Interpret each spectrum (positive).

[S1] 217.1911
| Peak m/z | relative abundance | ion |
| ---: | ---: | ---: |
| 83.0860 | 7 | C6H11+ |
| 86.0969 | 11 | C5H12N+ |
| 87.0445 | 8 | C4H7O2+ |
| 93.0703 | 14 | C7H9+ |
| 95.0860 | 9 | C7H11+ |
| 107.0859 | 8 | C8H11+ |
| 109.1014 | 19 | C8H13+ |
| 116.0708 | 7 | C5H10NO2+ |
| 119.0857 | 8 | C9H11+ |
| 120.0810 | 18 |  |
| 135.0804 | 17 |  |
| 137.0961 | 11 |  |
| 139.0754 | 6 |  |
| 140.1432 | 12 | C9H18N+ |
| 153.0909 | 10 |  |
| 155.1065 | 13 |  |
| 158.1538 | 25 | C9H20NO+ |
| 163.0752 | 11 |  |
| 165.0910 | 6 |  |
| 172.1330 | 20 | C9H18NO2+ |
| 173.1172 | 35 |  |
| 182.1177 | 8 |  |
| 194.9435 | 10 |  |
| 198.1486 | 13 |  |
| 199.0963 | 16 |  |
| 200.1644 | 100 | C11H22NO2+ |
| 201.1678 | 13 |  |
| 217.1909 | 41 | C11H25N2O2+ (precursor) |
Result: Tentative composition C11H25N2O2+. Confidence 0.82. RT = 114 s.
Possible structures for C11H24N2O2 [M+H]+ (probability): N-(3-aminopropyl)-8-hydroxyoctanamide, NCCCNC(=O)CCCCCCCO, p=14% | other, p=86%

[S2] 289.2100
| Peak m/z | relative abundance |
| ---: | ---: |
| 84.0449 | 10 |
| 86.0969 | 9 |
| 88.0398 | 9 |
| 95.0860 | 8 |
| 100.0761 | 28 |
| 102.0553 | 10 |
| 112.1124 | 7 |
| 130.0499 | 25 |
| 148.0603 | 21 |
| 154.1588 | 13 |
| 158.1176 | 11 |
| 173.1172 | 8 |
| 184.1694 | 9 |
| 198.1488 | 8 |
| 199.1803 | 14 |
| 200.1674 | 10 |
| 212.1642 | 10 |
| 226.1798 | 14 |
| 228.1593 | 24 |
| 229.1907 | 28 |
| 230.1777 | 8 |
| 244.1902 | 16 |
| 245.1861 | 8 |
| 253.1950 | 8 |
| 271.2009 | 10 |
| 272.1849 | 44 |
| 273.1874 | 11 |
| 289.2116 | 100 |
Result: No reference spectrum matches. No confident formula. Precursor loses NH3 to 272.1849, H2O to 271.2009, CH3NO to 244.1902, C2H4O2 to 229.1907. Fragments with one fitting formula: 88.0398 C3H6NO2+, 86.0969 C5H12N+, 84.0449 C4H6NO+. Often a marker: 86.0969 (leucine or isoleucine immonium), 84.0449 (glutamate or glutamine fragment); isomers are possible. RT = 118 s

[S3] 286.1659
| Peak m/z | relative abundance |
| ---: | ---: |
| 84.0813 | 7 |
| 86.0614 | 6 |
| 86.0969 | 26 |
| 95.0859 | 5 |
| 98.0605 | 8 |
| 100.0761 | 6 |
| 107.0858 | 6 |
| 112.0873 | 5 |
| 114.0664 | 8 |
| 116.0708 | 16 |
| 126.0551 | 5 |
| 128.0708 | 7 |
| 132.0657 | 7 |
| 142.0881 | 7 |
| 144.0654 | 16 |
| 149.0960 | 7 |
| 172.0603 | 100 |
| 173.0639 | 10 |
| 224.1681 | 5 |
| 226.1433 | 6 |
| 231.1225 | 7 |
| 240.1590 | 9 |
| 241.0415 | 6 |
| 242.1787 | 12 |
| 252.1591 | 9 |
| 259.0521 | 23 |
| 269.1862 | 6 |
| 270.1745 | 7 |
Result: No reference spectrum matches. No confident formula. Fragments with one fitting formula: 144.0654 C6H10NO3+, 132.0657 C5H10NO3+, 128.0708 C6H10NO2+, 116.0708 C5H10NO2+, 114.0664 C4H8N3O+, 107.0858 C8H11+, 100.0761 C5H10NO+, 98.0605 C5H8NO+, 86.0969 C5H12N+, 84.0813 C5H10N+. Often a marker: 86.0969 (leucine or isoleucine immonium); isomers are possible. RT = 119 s

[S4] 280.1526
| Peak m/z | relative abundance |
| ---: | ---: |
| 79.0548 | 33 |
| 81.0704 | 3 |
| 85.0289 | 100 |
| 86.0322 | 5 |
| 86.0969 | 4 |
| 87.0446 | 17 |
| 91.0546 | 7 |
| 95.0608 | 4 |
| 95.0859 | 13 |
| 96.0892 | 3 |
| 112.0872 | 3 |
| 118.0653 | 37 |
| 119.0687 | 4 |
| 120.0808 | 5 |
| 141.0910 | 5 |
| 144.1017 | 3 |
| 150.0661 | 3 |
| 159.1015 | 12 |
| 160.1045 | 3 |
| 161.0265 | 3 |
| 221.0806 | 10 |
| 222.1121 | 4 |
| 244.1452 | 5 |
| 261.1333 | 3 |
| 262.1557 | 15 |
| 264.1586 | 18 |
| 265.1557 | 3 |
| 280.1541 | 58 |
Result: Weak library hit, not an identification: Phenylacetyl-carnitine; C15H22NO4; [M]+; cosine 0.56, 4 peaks. No confident formula. Fragments with one fitting formula: 118.0653 C8H8N+, 95.0859 C7H11+, 87.0446 C4H7O2+, 85.0289 C4H5O2+, 79.0548 C6H7+. RT = 121 s

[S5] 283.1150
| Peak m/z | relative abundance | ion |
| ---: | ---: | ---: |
| 79.0548 | 1 | C6H7+ |
| 81.0704 | 5 | C6H9+ |
| 83.0861 | 1 | C6H11+ |
| 84.0814 | 1 |  |
| 86.0969 | 1 |  |
| 89.0602 | 19 | C4H9O2+ |
| 95.0607 | 1 |  |
| 95.0859 | 1 | C7H11+ |
| 97.1016 | 1 | C7H13+ |
| 112.0872 | 3 |  |
| 114.0664 | 7 |  |
| 133.0859 | 8 | C6H13O3+ |
| 135.1167 | 1 | C10H15+ |
| 149.1320 | 1 |  |
| 177.1120 | 4 | C8H17O4+ |
| 195.1226 | 4 | C8H19O5+ |
| 215.0588 | 4 |  |
| 226.1436 | 1 |  |
| 233.0695 | 1 |  |
| 243.0539 | 1 |  |
| 247.1440 | 3 |  |
| 247.2409 | 1 |  |
| 253.1543 | 1 |  |
| 261.0646 | 4 |  |
| 265.1544 | 5 |  |
| 266.1541 | 1 |  |
| 267.1802 | 4 |  |
| 283.1151 | 100 | C12H20NaO6+ (precursor) |
Result: Tentative composition C12H20NaO6+. Confidence 0.79. RT = 121 s

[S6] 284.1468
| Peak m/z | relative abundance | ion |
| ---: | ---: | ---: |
| 81.0704 | 2 | C6H9+ |
| 83.0862 | 1 | C6H11+ |
| 84.0812 | 1 | C5H10N+ |
| 86.0970 | 2 | C5H12N+ |
| 89.0602 | 4 | C4H9O2+ |
| 95.0859 | 2 | C7H11+ |
| 107.0860 | 1 | C8H11+ |
| 109.1014 | 1 | C8H13+ |
| 110.0239 | 1 | C5H4NO2+ |
| 113.0348 | 2 |  |
| 114.0664 | 13 |  |
| 115.0882 | 1 |  |
| 116.0708 | 1 |  |
| 133.0860 | 2 | C6H13O3+ |
| 144.0654 | 1 | C6H10NO3+ |
| 164.1069 | 3 | C10H14NO+ |
| 172.0603 | 9 | C7H10NO4+ |
| 174.0936 | 1 |  |
| 192.1048 | 2 |  |
| 193.0869 | 1 | C11H13O3+ |
| 210.1122 | 2 | C11H16NO3+ |
| 226.1436 | 2 | C12H20NO3+ |
| 240.1590 | 2 |  |
| 244.0855 | 1 |  |
| 266.1430 | 1 |  |
| 267.1783 | 1 |  |
| 268.1677 | 2 |  |
| 284.1465 | 100 | C12H23NNaO5+ (precursor) |
Result: Likely formula C12H23NO5 ([M+Na]+, ion C12H23NNaO5+). Class: Fatty Acyls. This ion alone may not settle the call. Confidence 0.92. RT = 127 s

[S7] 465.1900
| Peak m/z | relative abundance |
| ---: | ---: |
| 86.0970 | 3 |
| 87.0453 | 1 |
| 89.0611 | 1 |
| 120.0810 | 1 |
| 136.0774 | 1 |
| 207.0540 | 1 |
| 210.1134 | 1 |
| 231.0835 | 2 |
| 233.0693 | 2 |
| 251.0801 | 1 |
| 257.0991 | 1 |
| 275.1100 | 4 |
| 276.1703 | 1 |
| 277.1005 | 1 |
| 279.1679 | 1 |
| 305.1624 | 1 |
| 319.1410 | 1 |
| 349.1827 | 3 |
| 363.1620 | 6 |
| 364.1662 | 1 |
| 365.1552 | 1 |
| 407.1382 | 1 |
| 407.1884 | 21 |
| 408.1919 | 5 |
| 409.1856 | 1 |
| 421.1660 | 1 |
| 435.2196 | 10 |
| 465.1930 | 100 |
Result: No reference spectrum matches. No confident formula. Fragments with one fitting formula: 120.0810 C8H10N+, 86.0970 C5H12N+. Often a marker: 86.0970 (leucine or isoleucine immonium); isomers are possible. RT = 129 s

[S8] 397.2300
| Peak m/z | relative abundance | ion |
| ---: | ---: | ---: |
| 84.0813 | 3 |  |
| 86.0969 | 6 | C5H12N+ |
| 87.0445 | 2 |  |
| 89.0602 | 4 |  |
| 95.0608 | 5 | C5H7N2+ |
| 99.0444 | 4 |  |
| 114.0665 | 3 |  |
| 116.0708 | 4 |  |
| 121.0648 | 3 |  |
| 141.0657 | 3 |  |
| 154.0972 | 2 |  |
| 184.0603 | 2 |  |
| 210.1099 | 100 | C9H17NNaO3+ |
| 211.1132 | 12 |  |
| 244.0850 | 2 |  |
| 335.1597 | 3 |  |
| 339.1913 | 7 |  |
| 353.1694 | 3 |  |
| 356.2166 | 2 |  |
| 380.2159 | 2 |  |
Result: Likely formula C9H17NO3 ([2M+Na]+, ion C18H34N2NaO6+). Class: Fatty Acyls. This ion alone may not settle the call. Confidence 0.90. RT = 129 s

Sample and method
Organism or sample type: Homo sapiens
Instrument: Q Exactive
Study design: Skin swabs from the left hip of two human corpses were collected at multiple time points during a forensic decomposition study. The design follows days since placement and the transition before and after body rupture.
Preparation in this study: Dry skin swabs extracted and analysed by LC-MS on a Q Exactive; injection and extraction blanks included.
Time: 18 days since placement
Material: skin swab, left hip (dry swab)
Clinical group: post rupture
Dataset: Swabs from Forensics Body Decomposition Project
Keywords: Corpse, Swab, Decomposition
